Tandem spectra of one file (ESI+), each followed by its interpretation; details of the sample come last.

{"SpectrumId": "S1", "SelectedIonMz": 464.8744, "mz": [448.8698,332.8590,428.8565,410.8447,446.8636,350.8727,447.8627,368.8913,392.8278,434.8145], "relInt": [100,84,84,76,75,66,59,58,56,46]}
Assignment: Precursor loses H2O to 446.8636, 2 H2O to 428.8565, 3 H2O to 410.8447. It comes off at 94 s.

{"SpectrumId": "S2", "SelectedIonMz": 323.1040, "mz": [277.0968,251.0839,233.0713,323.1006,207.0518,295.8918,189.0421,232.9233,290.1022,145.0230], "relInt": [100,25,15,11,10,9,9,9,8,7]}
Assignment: Likely formula C18H14N2O4 ([M+H]+, ion C18H15N2O4+). A better scan would help confirm this. It comes off at 95 s.
Chance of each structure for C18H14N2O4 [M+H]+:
- CC(C(=O)O)N1C(=O)c2ccccc2N2C(=O)c3ccccc3C21 (in silico) (0.12)
- other (0.88)
Peak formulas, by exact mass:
- 145.0230 C4H5N2O4+
- 233.0713 C15H9N2O+ (loss of C3H6O3)
- 251.0839 C15H11N2O2+ (loss of C3H4O2)
- 277.0968 C17H13N2O2+ (loss of CH2O2)
- 323.1006 C18H15N2O4+ (precursor)

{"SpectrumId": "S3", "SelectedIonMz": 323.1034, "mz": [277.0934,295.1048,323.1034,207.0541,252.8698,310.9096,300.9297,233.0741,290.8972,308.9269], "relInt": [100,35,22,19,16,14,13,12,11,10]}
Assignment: Ion formula probably C18H15N2O4+. A better scan would help confirm this. It comes off at 96 s.

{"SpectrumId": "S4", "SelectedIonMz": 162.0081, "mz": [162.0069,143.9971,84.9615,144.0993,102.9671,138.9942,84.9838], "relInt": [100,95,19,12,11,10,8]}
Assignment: Reads as inorganic or metal-containing ion. It comes off at 97 s.

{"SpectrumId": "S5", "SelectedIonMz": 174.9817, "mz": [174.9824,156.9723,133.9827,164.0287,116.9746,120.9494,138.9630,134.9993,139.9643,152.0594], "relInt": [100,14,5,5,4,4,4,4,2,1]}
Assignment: Reads as inorganic or metal-containing ion. A better scan would help confirm this. It comes off at 97 s.

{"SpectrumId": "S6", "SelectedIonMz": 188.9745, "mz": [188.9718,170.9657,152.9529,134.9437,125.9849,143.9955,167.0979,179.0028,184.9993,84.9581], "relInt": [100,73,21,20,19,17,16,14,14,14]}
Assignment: Reads as inorganic or metal-containing ion. A better scan would help confirm this. It comes off at 99 s.

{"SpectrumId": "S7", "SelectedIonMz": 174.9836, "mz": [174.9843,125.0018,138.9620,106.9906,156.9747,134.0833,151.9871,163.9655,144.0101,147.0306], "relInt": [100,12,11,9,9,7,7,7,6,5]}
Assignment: Reads as inorganic or metal-containing ion. A better scan would help confirm this. It comes off at 100 s.

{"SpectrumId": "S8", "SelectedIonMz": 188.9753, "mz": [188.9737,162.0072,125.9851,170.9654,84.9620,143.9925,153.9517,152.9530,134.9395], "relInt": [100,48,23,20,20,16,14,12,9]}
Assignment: Reads as inorganic or metal-containing ion. It comes off at 100 s.

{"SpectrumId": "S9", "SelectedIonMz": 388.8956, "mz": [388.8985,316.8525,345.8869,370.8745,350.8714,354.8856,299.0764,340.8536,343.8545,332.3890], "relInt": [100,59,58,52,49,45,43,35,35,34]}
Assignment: Precursor loses HNCO to 345.8869. It comes off at 104 s.

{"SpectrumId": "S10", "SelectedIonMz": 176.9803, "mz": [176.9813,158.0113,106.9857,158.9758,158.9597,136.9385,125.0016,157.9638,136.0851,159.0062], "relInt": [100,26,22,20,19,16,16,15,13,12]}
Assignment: Ion formula probably C6H2NaO5+. This ion alone may not settle the call. Some main peaks are unassigned, so the spectrum may be mixed. It comes off at 106 s.

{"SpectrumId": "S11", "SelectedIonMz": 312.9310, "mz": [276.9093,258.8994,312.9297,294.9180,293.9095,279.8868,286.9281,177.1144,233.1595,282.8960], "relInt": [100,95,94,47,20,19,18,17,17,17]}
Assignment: Reads as inorganic or metal-containing ion. A better scan would help confirm this. It comes off at 113 s.

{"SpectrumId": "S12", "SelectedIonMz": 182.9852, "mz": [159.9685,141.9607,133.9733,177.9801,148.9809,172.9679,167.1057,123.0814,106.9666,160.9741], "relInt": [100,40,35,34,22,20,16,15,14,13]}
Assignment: Reads as inorganic or metal-containing ion. A better scan would help confirm this. It comes off at 116 s.

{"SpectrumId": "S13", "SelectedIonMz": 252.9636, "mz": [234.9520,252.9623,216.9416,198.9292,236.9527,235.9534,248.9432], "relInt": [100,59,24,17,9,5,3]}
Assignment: Reads as inorganic or metal-containing ion. It comes off at 118 s.

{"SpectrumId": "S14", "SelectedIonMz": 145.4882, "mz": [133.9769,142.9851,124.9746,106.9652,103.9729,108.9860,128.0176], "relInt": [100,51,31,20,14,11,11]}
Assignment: Reads as inorganic or metal-containing ion. It comes off at 119 s.

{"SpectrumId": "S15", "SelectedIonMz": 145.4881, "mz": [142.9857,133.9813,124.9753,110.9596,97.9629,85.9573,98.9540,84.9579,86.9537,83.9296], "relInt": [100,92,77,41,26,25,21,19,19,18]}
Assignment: Reads as inorganic or metal-containing ion. A better scan would help confirm this. It comes off at 120 s.

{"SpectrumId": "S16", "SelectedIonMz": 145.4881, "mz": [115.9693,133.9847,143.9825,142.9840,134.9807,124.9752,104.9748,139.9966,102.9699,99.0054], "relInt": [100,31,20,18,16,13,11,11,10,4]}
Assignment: Reads as inorganic or metal-containing ion. A better scan would help confirm this. It comes off at 125 s.

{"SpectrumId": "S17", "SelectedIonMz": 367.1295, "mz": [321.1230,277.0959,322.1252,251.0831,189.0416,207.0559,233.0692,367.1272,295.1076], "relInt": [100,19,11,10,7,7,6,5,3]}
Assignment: Precursor loses CH2O2 to 321.1230. Tentative formulas, best first: C18H18F3N2O3+, score 0.09. It comes off at 126 s.

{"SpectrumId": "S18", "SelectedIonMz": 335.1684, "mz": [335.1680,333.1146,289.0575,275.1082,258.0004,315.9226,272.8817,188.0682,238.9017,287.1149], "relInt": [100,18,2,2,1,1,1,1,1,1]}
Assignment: Ion formula C13H28NaO8+; adduct and structure open. This ion alone may not settle the call. It comes off at 126 s.

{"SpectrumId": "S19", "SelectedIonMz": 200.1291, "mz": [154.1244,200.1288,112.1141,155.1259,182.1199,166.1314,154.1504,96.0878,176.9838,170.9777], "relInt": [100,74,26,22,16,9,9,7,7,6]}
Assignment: Likely formula C10H17NO3 ([M+H]+, ion C10H18NO3+). Likely class: Carboxylic acids and derivatives. A better scan would help confirm this. It comes off at 126 s.
Chance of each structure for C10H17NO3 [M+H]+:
- 4-(acetamidomethyl)cyclohexane-1-carboxylic acid, CC(=O)NCC1CCC(C(=O)O)CC1 (0.25)
- 1-acetamido-4-methylcyclohexane-1-carboxylic acid, CC(=O)NC1(C(=O)O)CCC(C)CC1 (0.06)
- 2-acetamido-2-cyclohexylacetic acid, CC(=O)NC(C(=O)O)C1CCCCC1 (0.05)
- other (0.64)
Peak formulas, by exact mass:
- 154.1244 C9H16NO+ (loss of CH2O2)
- 182.1199 C10H16NO2+ (loss of H2O)
- 200.1288 C10H18NO3+ (precursor)

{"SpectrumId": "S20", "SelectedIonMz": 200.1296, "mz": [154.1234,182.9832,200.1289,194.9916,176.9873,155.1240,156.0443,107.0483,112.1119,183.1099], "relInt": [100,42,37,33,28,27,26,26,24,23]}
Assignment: Ion formula probably C10H18NO3+. It comes off at 127 s.

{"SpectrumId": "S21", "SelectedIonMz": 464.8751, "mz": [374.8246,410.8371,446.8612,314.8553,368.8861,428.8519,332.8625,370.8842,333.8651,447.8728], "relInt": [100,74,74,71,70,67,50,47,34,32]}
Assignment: Precursor loses H2O to 446.8612, 2 H2O to 428.8519. It comes off at 132 s.

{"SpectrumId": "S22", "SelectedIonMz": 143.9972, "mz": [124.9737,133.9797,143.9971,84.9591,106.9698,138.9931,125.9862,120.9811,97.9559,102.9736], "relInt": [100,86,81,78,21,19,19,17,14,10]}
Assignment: Reads as inorganic or metal-containing ion. It comes off at 133 s.

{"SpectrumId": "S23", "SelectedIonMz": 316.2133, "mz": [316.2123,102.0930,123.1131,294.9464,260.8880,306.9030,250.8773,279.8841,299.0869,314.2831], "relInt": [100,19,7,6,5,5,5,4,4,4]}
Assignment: Ion formula probably C16H30NO5+. A better scan would help confirm this. It comes off at 134 s.

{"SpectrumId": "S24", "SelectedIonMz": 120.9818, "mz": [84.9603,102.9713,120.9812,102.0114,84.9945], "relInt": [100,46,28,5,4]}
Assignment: Reads as inorganic or metal-containing ion. A better scan would help confirm this. It comes off at 142 s.

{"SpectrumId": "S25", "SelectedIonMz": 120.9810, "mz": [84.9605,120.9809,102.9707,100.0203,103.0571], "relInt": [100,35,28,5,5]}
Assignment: Reads as inorganic or metal-containing ion. A better scan would help confirm this. It comes off at 150 s.

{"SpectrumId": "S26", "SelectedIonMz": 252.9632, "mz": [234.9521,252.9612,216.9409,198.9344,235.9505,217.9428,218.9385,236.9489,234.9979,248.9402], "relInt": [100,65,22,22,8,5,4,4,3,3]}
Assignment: Reads as inorganic or metal-containing ion. It comes off at 156 s.

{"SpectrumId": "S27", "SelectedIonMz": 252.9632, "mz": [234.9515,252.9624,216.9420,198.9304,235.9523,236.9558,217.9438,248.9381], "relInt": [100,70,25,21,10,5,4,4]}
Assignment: Reads as inorganic or metal-containing ion. It comes off at 159 s.

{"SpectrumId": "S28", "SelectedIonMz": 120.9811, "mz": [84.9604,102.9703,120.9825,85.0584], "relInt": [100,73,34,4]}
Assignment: Reads as inorganic or metal-containing ion. A better scan would help confirm this. It comes off at 160 s.

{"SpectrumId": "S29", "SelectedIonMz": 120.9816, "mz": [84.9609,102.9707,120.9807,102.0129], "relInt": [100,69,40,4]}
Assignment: Reads as inorganic or metal-containing ion. A better scan would help confirm this. It comes off at 165 s.

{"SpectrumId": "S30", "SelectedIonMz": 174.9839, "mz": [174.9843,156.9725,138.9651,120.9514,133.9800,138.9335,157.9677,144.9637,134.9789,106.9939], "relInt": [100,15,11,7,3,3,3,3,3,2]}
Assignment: Reads as inorganic or metal-containing ion. It comes off at 165 s.

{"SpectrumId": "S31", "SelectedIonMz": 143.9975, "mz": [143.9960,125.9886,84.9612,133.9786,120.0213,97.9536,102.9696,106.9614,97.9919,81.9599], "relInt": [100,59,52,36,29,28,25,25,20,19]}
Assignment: Reads as inorganic or metal-containing ion. A better scan would help confirm this. It comes off at 167 s.

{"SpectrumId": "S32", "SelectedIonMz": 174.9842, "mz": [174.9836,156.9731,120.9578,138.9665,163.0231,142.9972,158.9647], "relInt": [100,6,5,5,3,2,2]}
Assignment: Reads as inorganic or metal-containing ion. It comes off at 171 s.

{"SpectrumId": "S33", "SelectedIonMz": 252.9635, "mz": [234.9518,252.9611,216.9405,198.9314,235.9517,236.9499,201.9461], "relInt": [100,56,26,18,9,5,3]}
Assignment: Reads as inorganic or metal-containing ion. It comes off at 199 s.

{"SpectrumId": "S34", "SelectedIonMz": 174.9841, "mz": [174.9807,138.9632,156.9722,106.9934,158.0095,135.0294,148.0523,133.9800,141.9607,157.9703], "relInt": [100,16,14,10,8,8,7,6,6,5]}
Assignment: Reads as inorganic or metal-containing ion. A better scan would help confirm this. It comes off at 240 s.

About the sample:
Organism or sample type: Homo sapiens
Mass spectrometer: maXis
Preparation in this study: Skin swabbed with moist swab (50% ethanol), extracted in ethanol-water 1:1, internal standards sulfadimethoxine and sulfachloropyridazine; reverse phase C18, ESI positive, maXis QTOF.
Clinical group: healthy
Material: facial skin swab
Extract: ethanol-water 1:1
Method: C18 reverse phase, ESI positive, maXis
Study: Shiseido skin samples
